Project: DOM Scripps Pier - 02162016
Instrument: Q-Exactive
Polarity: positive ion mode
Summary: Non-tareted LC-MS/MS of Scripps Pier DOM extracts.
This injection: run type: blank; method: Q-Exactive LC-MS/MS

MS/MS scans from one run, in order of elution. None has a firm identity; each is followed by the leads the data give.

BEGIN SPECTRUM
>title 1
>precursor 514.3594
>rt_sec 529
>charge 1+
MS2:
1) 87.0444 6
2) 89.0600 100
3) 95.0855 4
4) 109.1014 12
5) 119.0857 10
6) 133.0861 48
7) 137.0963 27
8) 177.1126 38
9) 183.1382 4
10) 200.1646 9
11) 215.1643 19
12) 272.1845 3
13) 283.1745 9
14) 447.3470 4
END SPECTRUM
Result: Ranked ion formulas (unconfirmed): C24H52NO10+ (score 0.70, explains 84%). The first would be C24H48O10 as [M+NH4]+. Under C24H52NO10+: main product ions: 283.1745 C12H27O7+, 215.1643 C12H23O3+, 200.1646 C11H22NO2+, 183.1382 C11H19O2+, 177.1126 C8H17O4+, 137.0963 C9H13O+, 133.0861 C6H13O3+, 119.0857 C9H11+, 109.1014 C8H13+, 89.0600 C4H9O2+, 87.0444 C4H7O2+. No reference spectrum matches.

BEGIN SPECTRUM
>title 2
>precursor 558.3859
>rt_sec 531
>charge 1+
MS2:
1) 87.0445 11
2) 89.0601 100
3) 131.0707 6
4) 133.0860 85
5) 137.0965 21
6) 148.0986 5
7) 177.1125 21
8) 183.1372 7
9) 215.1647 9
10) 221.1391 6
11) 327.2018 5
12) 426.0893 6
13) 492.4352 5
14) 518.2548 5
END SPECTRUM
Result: By mass alone: 137.0965 C9H13O+, 133.0860 C6H13O3+, 131.0707 C6H11O3+, 89.0601 C4H9O2+, 87.0445 C4H7O2+. Possible markers: 133.0860 (polyethylene glycol unit), 89.0601 (polyethylene glycol unit). Ranked ion formulas (unconfirmed): C26H56NO11+ (score 0.34, explains 66%). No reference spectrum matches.

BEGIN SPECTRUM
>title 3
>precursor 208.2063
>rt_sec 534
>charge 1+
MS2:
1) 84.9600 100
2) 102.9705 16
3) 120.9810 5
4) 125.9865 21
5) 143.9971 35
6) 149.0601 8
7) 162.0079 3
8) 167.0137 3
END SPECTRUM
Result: Composition C14H26N+; not identified further. May be an in-source fragment. Much of the strong signal is not assigned to this ion.

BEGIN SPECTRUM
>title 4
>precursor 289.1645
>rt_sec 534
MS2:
1) 90.9768 21
2) 91.0546 12 C7H7+
3) 107.0851 9 C8H11+
4) 109.1015 24 C8H13+
5) 133.1014 100 C10H13+
6) 151.1120 77 C10H15O+
7) 161.0963 22 C11H13O+
8) 169.1228 9 C10H17O2+
9) 179.1068 47 C11H15O2+
10) 197.1178 10 C11H17O3+ (C3H8O3 lost)
11) 197.1536 23 C12H21O2+ (C2H4O4 lost)
12) 215.1283 40 C11H19O4+ (C3H6O2 lost)
13) 220.9351 9
14) 225.1487 11 C13H21O3+ (CH2O2 + H2O lost)
END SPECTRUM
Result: Tentatively the lipid MG 11:2;O2 (C14H24O6, [M+H]+). Confidence 0.55.

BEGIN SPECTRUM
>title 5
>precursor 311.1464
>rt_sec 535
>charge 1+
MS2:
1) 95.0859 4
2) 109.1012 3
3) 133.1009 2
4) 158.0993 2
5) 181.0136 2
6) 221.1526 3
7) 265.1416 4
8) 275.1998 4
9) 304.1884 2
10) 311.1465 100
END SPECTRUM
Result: Tentative composition C14H24NaO6+.

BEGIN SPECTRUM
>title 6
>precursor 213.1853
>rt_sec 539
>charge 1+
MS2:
1) 81.0701 57 C6H9+
2) 83.0857 56 C6H11+
3) 93.0701 51 C7H9+
4) 95.0857 82 C7H11+
5) 97.0648 27 C6H9O+
6) 97.1014 71 C7H13+
7) 107.0857 47 C8H11+
8) 111.0805 26 C7H11O+
9) 121.1014 70
10) 135.1171 68 C10H15+ (C3H10O2 lost)
11) 139.1120 25 C9H15O+ (C4H10O lost)
12) 145.0431 28
13) 177.1638 100 C13H21+ (2 H2O lost)
14) 195.1744 37 C13H23O+ (H2O lost)
END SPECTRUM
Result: [M+H]+ of C13H24O2; a weak lead is delta-Tridecalactone, CCCCCCCCC1CCCC(=O)O1 or something close to it. Class: Lactones. Confidence 0.57.

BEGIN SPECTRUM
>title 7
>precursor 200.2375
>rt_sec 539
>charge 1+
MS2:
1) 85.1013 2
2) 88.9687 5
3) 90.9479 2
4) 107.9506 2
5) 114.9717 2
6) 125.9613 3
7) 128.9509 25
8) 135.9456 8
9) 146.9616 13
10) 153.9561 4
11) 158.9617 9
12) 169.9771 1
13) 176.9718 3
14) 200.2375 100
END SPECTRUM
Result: Tentative composition C13H30N+. The call may need more than this one scan.

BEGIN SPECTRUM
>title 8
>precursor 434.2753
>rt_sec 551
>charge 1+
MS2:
1) 83.0857 2
2) 97.1013 20 C7H13+
3) 107.0857 3
4) 109.1015 7 C8H13+
5) 125.0966 24 C8H13O+
6) 153.0918 3
7) 171.1021 10 C9H15O3+
8) 189.1129 32 C9H17O4+
9) 227.1284 76 C12H19O4+
10) 229.1439 4
11) 245.1387 100 C12H21O5+
12) 318.1731 2
13) 399.2386 16 C21H35O7+ (H2O + NH3 lost)
14) 399.3156 2
END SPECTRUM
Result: Tentative composition C21H40NO8+.
